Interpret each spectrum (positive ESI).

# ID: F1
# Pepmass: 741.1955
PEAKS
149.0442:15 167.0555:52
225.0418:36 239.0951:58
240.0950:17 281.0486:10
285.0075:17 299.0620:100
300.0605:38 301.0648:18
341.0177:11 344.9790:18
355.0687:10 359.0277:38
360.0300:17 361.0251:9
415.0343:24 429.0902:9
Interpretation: Likely siloxane background ion. Estimated probability 0.95. Retention 12.6 min.

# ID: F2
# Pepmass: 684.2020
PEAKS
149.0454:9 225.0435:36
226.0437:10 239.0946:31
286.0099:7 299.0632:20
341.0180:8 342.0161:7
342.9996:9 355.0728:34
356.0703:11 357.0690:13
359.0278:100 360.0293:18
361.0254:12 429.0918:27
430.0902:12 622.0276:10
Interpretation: Likely siloxane background ion. Estimated probability 0.95. Retention 14.0 min.

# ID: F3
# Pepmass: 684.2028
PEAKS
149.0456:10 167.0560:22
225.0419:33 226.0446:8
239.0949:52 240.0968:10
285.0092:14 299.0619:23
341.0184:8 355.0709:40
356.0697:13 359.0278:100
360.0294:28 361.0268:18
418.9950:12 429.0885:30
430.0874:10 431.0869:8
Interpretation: Likely siloxane background ion. Estimated probability 0.95. Retention 12.9 min.

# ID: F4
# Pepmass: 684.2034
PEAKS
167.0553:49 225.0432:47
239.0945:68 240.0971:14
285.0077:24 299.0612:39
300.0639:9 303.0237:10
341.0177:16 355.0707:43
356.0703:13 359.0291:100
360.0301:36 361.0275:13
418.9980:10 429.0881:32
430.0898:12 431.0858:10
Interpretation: Likely siloxane background ion. Estimated probability 0.95. Retention 12.9 min.

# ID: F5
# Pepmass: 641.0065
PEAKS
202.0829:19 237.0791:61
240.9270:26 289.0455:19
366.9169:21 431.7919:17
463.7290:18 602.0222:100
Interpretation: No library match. Tentative formulas, best first: C22H20NaO17P2+ (81% of fragment height). Retention 13.1 min.

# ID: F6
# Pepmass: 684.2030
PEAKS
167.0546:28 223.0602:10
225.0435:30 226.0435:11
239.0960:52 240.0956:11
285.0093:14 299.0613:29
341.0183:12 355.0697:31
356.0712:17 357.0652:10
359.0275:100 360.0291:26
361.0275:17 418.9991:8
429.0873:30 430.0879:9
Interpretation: Likely siloxane background ion. Estimated probability 0.95. Retention 13.5 min.

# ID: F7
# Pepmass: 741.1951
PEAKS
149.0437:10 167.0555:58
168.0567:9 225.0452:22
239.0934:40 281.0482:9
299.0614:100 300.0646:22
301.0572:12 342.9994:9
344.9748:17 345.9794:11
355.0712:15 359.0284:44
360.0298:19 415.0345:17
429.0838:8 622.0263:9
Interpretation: Likely siloxane background ion. Estimated probability 0.95. Retention 12.7 min.

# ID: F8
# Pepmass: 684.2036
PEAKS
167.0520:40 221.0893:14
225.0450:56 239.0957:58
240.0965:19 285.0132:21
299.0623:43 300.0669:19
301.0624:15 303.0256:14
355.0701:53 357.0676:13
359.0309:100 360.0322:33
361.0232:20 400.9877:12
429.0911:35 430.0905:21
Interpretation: Likely siloxane background ion. Estimated probability 0.95. Retention 14.0 min.

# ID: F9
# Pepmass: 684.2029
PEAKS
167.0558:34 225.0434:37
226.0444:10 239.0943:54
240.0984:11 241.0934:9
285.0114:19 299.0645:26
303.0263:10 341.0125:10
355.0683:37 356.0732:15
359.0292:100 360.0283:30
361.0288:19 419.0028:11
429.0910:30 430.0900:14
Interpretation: Likely siloxane background ion. Estimated probability 0.95. Retention 13.4 min.

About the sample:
Mass spectrometer: maXis
Run type: blank
Method: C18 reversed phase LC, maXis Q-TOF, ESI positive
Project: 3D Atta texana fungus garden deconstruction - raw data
Keywords: Atta texana, Fungus-growing Atta texana
